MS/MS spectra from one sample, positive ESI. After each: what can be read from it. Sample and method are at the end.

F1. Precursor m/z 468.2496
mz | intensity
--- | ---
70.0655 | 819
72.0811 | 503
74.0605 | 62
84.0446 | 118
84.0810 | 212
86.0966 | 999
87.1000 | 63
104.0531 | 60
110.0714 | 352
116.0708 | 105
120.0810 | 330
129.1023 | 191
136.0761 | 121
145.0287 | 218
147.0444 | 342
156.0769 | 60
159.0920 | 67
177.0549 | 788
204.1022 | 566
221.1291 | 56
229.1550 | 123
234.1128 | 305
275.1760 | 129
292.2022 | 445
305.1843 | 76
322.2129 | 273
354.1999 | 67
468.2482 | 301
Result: [M+H]+ of C26H33N3O5; a weak lead is COc1cc(C=CC(=O)N(CCCCN)CCCNC(=O)C=Cc2ccc(O)cc2)ccc1O or something close to it. Likely class: Cinnamic acids and derivatives. (p = 0.52). tR 2.9 min.
Peak assignments: 70.0655 = C4H8N+; 72.0811 = C4H10N+; 74.0605 = C3H8NO+; 84.0446 = C4H6NO+; 84.0810 = C5H10N+; 86.0966 = C5H12N+; 110.0714 = C5H8N3+; 116.0708 = C5H10NO2+; 120.0810 = C8H10N+; 136.0761 = C8H10NO+; 145.0287 = C9H5O2+; 147.0444 = C9H7O2+; 156.0769 = C6H10N3O2+; 159.0920 = C10H11N2+; 177.0549 = C10H9O3+; 204.1022 = C12H14NO2+; 221.1291 = C12H17N2O2+; 229.1550 = C11H21N2O3+; 234.1128 = C13H16NO3+; 275.1760 = C16H23N2O2+; 292.2022 = C16H26N3O2+; 322.2129 = C17H28N3O3+; 468.2482 = C26H34N3O5+ (precursor)
Candidates for C26H33N3O5 [M+H]+, with the chance of each: COc1cc(C=CC(=O)N(CCCCN)CCCNC(=O)C=Cc2ccc(O)cc2)ccc1O: 0.09; COc1cc(C=CC(=O)NCCCCNCCCNC(=O)C=Cc2ccc(O)cc2)ccc1O: 0.07; COc1cc(C=CC(=O)NCCCN(CCCCN)C(=O)C=Cc2ccc(O)cc2)ccc1O: 0.06; COc1cc(C=CC(=O)NCCCNCCCCNC(=O)C=Cc2ccc(O)cc2)ccc1O: 0.06; other: 0.72

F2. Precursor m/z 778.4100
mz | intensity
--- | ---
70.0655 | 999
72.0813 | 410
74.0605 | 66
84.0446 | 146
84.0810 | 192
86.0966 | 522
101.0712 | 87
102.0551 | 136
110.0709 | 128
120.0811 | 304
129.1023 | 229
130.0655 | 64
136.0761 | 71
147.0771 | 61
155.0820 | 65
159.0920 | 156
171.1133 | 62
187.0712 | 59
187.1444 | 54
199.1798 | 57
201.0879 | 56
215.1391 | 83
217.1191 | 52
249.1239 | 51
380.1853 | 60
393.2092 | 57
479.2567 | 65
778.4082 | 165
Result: Ion formula probably C35H56N9O11+. Another ion of the same compound would help confirm this. (p = 0.53). tR 2.8 min.
Peak assignments: 70.0655 = C4H8N+; 72.0813 = C4H10N+; 74.0605 = C3H8NO+; 84.0446 = C4H6NO+; 84.0810 = C5H10N+; 86.0966 = C5H12N+; 101.0712 = C4H9N2O+; 102.0551 = C4H8NO2+; 110.0709 = C5H8N3+; 120.0811 = C8H10N+; 130.0655 = C9H8N+; 136.0761 = C8H10NO+; 147.0771 = C5H11N2O3+; 155.0820 = C7H11N2O2+; 159.0920 = C10H11N2+; 171.1133 = C8H15N2O2+; 187.0712 = C7H11N2O4+; 187.1444 = C9H19N2O2+; 215.1391 = C10H19N2O3+; 249.1239 = C13H17N2O3+; 778.4082 = C35H56N9O11+ (precursor)

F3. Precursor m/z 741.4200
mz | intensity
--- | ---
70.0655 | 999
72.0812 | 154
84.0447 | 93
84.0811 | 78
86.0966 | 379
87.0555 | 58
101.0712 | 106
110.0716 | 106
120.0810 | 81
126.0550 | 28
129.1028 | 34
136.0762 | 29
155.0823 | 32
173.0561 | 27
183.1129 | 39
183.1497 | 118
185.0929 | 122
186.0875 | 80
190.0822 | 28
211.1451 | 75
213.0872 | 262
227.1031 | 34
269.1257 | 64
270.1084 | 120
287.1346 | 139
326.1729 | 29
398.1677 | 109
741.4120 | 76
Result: Small ions: 120.0810 C8H10N+, 110.0716 C5H8N3+, 101.0712 C4H9N2O+, 87.0555 C3H7N2O+, 86.0966 C5H12N+, 84.0811 C5H10N+, 84.0447 C4H6NO+, 72.0812 C4H10N+, 70.0655 C4H8N+. tR 2.9 min.

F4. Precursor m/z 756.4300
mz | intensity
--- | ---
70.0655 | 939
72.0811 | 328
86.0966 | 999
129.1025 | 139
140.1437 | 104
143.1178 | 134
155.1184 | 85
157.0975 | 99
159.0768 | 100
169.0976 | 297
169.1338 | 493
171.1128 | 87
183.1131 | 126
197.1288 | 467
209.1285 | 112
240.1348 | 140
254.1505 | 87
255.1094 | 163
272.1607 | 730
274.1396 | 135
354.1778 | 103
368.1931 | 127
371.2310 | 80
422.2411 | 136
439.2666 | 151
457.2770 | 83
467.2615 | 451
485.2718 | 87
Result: Small ions: 169.1338 C9H17N2O+, 169.0976 C8H13N2O2+, 159.0768 C6H11N2O3+, 157.0975 C7H13N2O2+, 155.1184 C8H15N2O+, 140.1437 C9H18N+, 86.0966 C5H12N+, 72.0811 C4H10N+, 70.0655 C4H8N+. tR 2.8 min.

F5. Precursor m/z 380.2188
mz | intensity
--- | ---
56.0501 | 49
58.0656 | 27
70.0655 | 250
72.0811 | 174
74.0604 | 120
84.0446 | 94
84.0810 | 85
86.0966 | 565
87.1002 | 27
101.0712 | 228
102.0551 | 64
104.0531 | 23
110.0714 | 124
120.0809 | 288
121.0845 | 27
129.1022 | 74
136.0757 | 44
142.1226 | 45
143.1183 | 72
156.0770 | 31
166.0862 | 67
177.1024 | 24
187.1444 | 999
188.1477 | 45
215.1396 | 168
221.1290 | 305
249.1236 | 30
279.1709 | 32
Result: [M+H]+ of C19H29N3O5; a weak lead is Thr-Ile-Phe, CCC(C)C(NC(=O)C(N)C(C)O)C(=O)NC(Cc1ccccc1)C(=O)O or something close to it. Likely class: Polypeptides. (p = 0.52). tR 3.0 min.
Peak assignments: 56.0501 = C3H6N+; 70.0655 = C4H8N+; 72.0811 = C4H10N+; 74.0604 = C3H8NO+; 84.0446 = C4H6NO+; 84.0810 = C5H10N+; 86.0966 = C5H12N+; 101.0712 = C4H9N2O+; 102.0551 = C4H8NO2+; 110.0714 = C5H8N3+; 120.0809 = C8H10N+; 136.0757 = C8H10NO+; 142.1226 = C8H16NO+; 143.1183 = C7H15N2O+; 166.0862 = C9H12NO2+; 187.1444 = C9H19N2O2+; 215.1396 = C10H19N2O3+; 221.1290 = C12H17N2O2+
Candidates for C19H29N3O5 [M+H]+, with the chance of each: Ile-Thr-Phe, CCC(C)C(N)C(=O)NC(C(=O)NC(Cc1ccccc1)C(=O)O)C(C)O: 0.30; Leu-Thr-Phe, CC(C)CC(N)C(=O)NC(C(=O)NC(Cc1ccccc1)C(=O)O)C(C)O: 0.08; Thr-Ile-Phe, CCC(C)C(NC(=O)C(N)C(C)O)C(=O)NC(Cc1ccccc1)C(=O)O: 0.03; other: 0.59

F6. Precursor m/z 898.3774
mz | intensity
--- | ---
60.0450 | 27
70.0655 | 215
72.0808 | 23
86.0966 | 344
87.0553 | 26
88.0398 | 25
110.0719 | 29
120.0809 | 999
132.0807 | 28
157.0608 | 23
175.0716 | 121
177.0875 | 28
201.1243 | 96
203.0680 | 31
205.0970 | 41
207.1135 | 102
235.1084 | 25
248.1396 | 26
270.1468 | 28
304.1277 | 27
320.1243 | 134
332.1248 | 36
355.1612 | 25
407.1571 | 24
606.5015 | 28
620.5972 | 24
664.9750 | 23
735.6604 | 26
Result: Small ions: 120.0809 C8H10N+, 86.0966 C5H12N+, 70.0655 C4H8N+. tR 2.9 min.

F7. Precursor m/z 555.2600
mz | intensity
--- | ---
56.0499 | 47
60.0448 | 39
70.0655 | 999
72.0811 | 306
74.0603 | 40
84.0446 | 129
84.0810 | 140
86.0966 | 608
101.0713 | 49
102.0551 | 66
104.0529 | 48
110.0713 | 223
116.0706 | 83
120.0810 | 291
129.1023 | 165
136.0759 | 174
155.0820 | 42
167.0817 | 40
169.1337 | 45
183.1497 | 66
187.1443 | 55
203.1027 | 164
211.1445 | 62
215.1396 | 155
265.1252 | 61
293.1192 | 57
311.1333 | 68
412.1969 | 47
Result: Small ions: 136.0759 C8H10NO+, 120.0810 C8H10N+, 116.0706 C5H10NO2+, 110.0713 C5H8N3+, 102.0551 C4H8NO2+, 86.0966 C5H12N+, 84.0810 C5H10N+, 84.0446 C4H6NO+, 72.0811 C4H10N+, 70.0655 C4H8N+. tR 2.9 min.

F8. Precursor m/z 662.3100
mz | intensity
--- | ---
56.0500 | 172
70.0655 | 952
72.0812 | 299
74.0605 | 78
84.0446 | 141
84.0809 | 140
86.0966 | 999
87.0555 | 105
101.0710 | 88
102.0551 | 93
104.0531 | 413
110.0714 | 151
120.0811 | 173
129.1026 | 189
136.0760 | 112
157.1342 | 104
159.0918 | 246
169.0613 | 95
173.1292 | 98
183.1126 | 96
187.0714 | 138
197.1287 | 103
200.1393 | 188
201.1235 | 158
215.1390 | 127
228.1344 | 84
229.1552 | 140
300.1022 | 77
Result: Ion formula probably C30H46N4NaO11+. The selected precursor is its M+1 isotope peak. (p = 0.61). tR 2.9 min.

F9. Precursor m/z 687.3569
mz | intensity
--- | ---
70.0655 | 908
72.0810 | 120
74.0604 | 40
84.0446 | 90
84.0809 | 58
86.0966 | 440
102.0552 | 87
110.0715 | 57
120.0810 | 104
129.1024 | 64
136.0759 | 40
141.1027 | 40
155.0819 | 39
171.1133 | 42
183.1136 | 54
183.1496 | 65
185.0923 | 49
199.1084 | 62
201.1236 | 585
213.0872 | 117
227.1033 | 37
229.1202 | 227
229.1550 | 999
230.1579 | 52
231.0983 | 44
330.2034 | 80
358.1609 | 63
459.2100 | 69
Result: C30H51N6O12+; most likely C30H50N6O12 as [M+H]+. No structure assigned. (p = 0.80). tR 2.9 min.
Peak assignments: 70.0655 = C4H8N+; 72.0810 = C4H10N+; 74.0604 = C3H8NO+; 84.0446 = C4H6NO+; 84.0809 = C5H10N+; 86.0966 = C5H12N+; 102.0552 = C4H8NO2+; 110.0715 = C5H8N3+; 120.0810 = C8H10N+; 136.0759 = C8H10NO+; 141.1027 = C7H13N2O+; 171.1133 = C8H15N2O2+; 183.1136 = C9H15N2O2+; 183.1496 = C10H19N2O+; 185.0923 = C8H13N2O3+; 199.1084 = C9H15N2O3+; 201.1236 = C9H17N2O3+; 213.0872 = C9H13N2O4+; 229.1202 = C11H13N6+; 229.1550 = C11H21N2O3+; 330.2034 = C15H28N3O5+; 459.2100 = C19H31N4O9+

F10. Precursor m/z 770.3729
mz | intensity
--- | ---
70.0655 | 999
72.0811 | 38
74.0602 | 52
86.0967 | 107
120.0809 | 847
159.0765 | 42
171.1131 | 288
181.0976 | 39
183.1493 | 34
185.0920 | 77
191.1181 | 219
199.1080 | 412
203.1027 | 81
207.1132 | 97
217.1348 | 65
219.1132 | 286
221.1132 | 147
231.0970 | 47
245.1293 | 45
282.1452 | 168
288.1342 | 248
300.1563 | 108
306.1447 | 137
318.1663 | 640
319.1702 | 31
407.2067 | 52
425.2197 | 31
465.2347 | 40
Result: C37H52N7O11+; most likely C37H51N7O11 as [M+H]+. No structure assigned. Likely class: Carboxylic acids and derivatives. (p = 0.89). tR 3.0 min.
Peak assignments: 70.0655 = C4H8N+; 74.0602 = C3H8NO+; 86.0967 = C5H12N+; 120.0809 = C8H10N+; 159.0765 = C6H11N2O3+; 171.1131 = C8H15N2O2+; 185.0920 = C8H13N2O3+; 191.1181 = C11H15N2O+; 199.1080 = C9H15N2O3+; 203.1027 = C8H15N2O4+; 207.1132 = C11H15N2O2+; 217.1348 = C13H17N2O+; 219.1132 = C12H15N2O2+; 221.1132 = C8H17N2O5+; 231.0970 = C9H15N2O5+; 245.1293 = C14H17N2O2+; 282.1452 = C13H20N3O4+; 288.1342 = C15H18N3O3+; 306.1447 = C15H20N3O4+
Candidates for C37H51N7O11 [M+H]+, with the chance of each: CC(NC(=O)C(N)Cc1ccccc1)C(=O)NC(CO)C(=O)NC(Cc1ccccc1)C(=O)N1CCCC1C(=O)NC(C(=O)NC(C(=O)O)C(C)O)C(C)O (in silico): 0.19; other: 0.81

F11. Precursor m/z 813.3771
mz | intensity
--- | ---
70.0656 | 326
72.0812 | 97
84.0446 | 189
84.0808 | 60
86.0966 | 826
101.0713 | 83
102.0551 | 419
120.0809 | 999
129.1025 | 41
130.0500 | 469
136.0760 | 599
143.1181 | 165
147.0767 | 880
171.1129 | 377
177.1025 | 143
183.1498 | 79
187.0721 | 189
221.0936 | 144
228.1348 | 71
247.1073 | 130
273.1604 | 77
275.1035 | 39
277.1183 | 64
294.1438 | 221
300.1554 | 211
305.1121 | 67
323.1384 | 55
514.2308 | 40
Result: C38H53N8O12+; most likely C38H52N8O12 as [M+H]+. No structure assigned. Likely class: Polypeptides. (p = 0.88). tR 2.9 min.
Peak assignments: 70.0656 = C4H8N+; 72.0812 = C4H10N+; 84.0446 = C4H6NO+; 84.0808 = C5H10N+; 86.0966 = C5H12N+; 101.0713 = C4H9N2O+; 102.0551 = C4H8NO2+; 120.0809 = C8H10N+; 130.0500 = C5H8NO3+; 136.0760 = C8H10NO+; 143.1181 = C7H15N2O+; 147.0767 = C5H11N2O3+; 171.1129 = C8H15N2O2+; 177.1025 = C10H13N2O+; 183.1498 = C10H19N2O+; 228.1348 = C10H18N3O3+; 247.1073 = C13H15N2O3+; 273.1604 = C16H21N2O2+; 277.1183 = C14H17N2O4+; 300.1554 = C13H22N3O5+

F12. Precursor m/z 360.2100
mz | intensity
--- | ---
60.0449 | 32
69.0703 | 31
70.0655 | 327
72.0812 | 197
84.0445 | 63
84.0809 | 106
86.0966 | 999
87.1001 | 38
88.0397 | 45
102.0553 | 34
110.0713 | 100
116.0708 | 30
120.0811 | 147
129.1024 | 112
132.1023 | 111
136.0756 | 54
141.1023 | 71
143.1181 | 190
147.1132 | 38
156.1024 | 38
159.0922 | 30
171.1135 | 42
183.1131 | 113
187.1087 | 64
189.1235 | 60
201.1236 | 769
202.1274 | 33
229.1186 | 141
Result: Small ions: 143.1181 C7H15N2O+, 141.1023 C7H13N2O+, 132.1023 C6H14NO2+, 120.0811 C8H10N+, 110.0713 C5H8N3+, 86.0966 C5H12N+, 84.0809 C5H10N+, 84.0445 C4H6NO+, 72.0812 C4H10N+, 70.0655 C4H8N+. tR 2.8 min.

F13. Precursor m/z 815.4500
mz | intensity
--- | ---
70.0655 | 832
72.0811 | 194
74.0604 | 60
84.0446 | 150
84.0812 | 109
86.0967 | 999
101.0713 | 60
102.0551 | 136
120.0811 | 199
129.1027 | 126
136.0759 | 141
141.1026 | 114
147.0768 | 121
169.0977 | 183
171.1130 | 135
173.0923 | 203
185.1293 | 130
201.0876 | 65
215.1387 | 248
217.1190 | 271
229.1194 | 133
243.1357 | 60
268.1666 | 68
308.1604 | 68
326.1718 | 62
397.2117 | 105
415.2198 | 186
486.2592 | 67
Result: Small ions: 173.0923 C7H13N2O3+, 171.1130 C8H15N2O2+, 169.0977 C8H13N2O2+, 147.0768 C5H11N2O3+, 141.1026 C7H13N2O+, 136.0759 C8H10NO+, 120.0811 C8H10N+, 102.0551 C4H8NO2+, 101.0713 C4H9N2O+, 86.0967 C5H12N+, 84.0812 C5H10N+, 84.0446 C4H6NO+, 74.0604 C3H8NO+, 72.0811 C4H10N+, 70.0655 C4H8N+. tR 2.9 min.

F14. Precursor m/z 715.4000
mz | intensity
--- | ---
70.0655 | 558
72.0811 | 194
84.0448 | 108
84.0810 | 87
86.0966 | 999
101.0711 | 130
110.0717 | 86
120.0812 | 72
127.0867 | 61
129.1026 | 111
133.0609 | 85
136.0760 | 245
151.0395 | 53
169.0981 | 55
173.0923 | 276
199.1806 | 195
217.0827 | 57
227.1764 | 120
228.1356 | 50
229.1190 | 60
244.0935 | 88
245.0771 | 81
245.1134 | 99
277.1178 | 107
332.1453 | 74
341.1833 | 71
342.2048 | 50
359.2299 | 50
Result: Small ions: 173.0923 C7H13N2O3+, 136.0760 C8H10NO+, 127.0867 C6H11N2O+, 120.0812 C8H10N+, 110.0717 C5H8N3+, 101.0711 C4H9N2O+, 86.0966 C5H12N+, 84.0810 C5H10N+, 84.0448 C4H6NO+, 72.0811 C4H10N+, 70.0655 C4H8N+. Formula candidates: C35H59N2O13+ 0.09. tR 2.9 min.

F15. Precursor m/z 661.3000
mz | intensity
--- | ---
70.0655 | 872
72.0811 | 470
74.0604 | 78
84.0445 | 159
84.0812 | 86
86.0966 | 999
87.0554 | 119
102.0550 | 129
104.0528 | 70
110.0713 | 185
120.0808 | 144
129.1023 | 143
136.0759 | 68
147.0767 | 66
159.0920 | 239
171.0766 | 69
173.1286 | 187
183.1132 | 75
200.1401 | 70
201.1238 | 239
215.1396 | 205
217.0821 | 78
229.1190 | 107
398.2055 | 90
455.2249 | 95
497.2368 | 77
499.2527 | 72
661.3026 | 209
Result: Small ions: 173.1286 C8H17N2O2+, 171.0766 C7H11N2O3+, 159.0920 C10H11N2+, 147.0767 C5H11N2O3+, 136.0759 C8H10NO+, 120.0808 C8H10N+, 110.0713 C5H8N3+, 102.0550 C4H8NO2+, 87.0554 C3H7N2O+, 86.0966 C5H12N+, 84.0812 C5H10N+, 84.0445 C4H6NO+, 74.0604 C3H8NO+, 72.0811 C4H10N+, 70.0655 C4H8N+. tR 3.0 min.

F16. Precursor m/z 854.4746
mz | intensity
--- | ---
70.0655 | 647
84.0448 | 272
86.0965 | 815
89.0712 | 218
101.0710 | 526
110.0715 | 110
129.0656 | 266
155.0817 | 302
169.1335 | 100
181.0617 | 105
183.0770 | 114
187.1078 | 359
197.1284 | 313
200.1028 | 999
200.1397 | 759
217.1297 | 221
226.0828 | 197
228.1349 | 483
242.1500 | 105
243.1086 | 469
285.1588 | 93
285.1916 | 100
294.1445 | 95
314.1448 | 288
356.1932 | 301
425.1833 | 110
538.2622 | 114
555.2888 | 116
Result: C37H64N11O12+; most likely C37H63N11O12 as [M+H]+. No structure assigned. (p = 0.88). tR 2.8 min.
Peak assignments: 70.0655 = C4H8N+; 84.0448 = C4H6NO+; 86.0965 = C5H12N+; 89.0712 = C3H9N2O+; 101.0710 = C4H9N2O+; 110.0715 = C5H8N3+; 129.0656 = C5H9N2O2+; 155.0817 = C7H11N2O2+; 169.1335 = C9H17N2O+; 181.0617 = C8H9N2O3+; 183.0770 = C8H11N2O3+; 187.1078 = C8H15N2O3+; 197.1284 = C10H17N2O2+; 200.1028 = C8H14N3O3+; 200.1397 = C9H18N3O2+; 217.1297 = C8H17N4O3+; 226.0828 = C9H12N3O4+; 228.1349 = C10H18N3O3+; 242.1500 = C11H20N3O3+; 285.1916 = C13H25N4O3+; 294.1445 = C14H20N3O4+; 314.1448 = C11H24NO9+

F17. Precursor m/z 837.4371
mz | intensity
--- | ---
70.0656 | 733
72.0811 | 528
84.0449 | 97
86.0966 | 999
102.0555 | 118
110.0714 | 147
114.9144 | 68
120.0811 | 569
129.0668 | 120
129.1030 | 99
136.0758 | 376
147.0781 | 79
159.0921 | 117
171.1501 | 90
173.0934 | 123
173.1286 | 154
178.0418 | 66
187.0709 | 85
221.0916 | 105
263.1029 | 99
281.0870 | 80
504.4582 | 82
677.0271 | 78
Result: Small ions: 171.1501 C9H19N2O+, 159.0921 C10H11N2+, 136.0758 C8H10NO+, 120.0811 C8H10N+, 110.0714 C5H8N3+, 102.0555 C4H8NO2+, 86.0966 C5H12N+, 84.0449 C4H6NO+, 72.0811 C4H10N+, 70.0656 C4H8N+. tR 2.9 min.

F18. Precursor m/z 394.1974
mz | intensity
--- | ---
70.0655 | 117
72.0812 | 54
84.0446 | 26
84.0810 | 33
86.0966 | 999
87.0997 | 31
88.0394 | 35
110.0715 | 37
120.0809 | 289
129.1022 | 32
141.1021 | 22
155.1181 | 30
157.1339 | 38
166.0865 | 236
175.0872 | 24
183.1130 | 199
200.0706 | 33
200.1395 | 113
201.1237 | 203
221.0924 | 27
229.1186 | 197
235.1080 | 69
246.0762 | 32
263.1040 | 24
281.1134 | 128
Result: C19H28N3O6+; most likely C19H27N3O6 as [M+H]+. No structure assigned. (p = 0.99). tR 2.9 min.
Peak assignments: 70.0655 = C4H8N+; 72.0812 = C4H10N+; 86.0966 = C5H12N+; 120.0809 = C8H10N+; 166.0865 = C9H12NO2+; 183.1130 = C9H15N2O2+; 200.1395 = C9H18N3O2+; 201.1237 = C9H17N2O3+; 229.1186 = C10H17N2O4+; 235.1080 = C12H15N2O3+; 281.1134 = C13H17N2O5+
Candidates for C19H27N3O6 [M+H]+, with the chance of each: Ile-Asp-Phe, CCC(C)C(N)C(=O)NC(CC(=O)O)C(=O)NC(Cc1ccccc1)C(=O)O: 0.30; Leu-Asp-Phe, CC(C)CC(N)C(=O)NC(CC(=O)O)C(=O)NC(Cc1ccccc1)C(=O)O: 0.12; other: 0.58

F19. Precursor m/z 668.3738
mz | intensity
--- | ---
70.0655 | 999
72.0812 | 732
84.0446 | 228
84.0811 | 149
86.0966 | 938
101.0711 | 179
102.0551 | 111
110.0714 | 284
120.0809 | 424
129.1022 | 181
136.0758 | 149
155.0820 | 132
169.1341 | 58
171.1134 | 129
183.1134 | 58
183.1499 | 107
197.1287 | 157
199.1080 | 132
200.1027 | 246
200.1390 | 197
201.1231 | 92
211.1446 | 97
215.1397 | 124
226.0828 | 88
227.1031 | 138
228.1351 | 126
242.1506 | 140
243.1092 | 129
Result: Small ions: 171.1134 C8H15N2O2+, 169.1341 C9H17N2O+, 155.0820 C7H11N2O2+, 136.0758 C8H10NO+, 120.0809 C8H10N+, 110.0714 C5H8N3+, 102.0551 C4H8NO2+, 101.0711 C4H9N2O+, 86.0966 C5H12N+, 84.0811 C5H10N+, 84.0446 C4H6NO+, 72.0812 C4H10N+, 70.0655 C4H8N+. tR 2.8 min.

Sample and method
Organism or sample type: Mus musculus
Instrument: Q Exactive
Study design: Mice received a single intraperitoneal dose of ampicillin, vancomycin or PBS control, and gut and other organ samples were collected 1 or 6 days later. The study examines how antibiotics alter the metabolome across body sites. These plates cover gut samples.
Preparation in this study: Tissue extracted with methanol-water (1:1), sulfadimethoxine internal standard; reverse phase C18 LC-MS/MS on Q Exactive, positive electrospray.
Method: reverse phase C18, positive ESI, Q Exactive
Extract: methanol-water (1:1)
Project: ABX 3D Mouse Plates 1-16
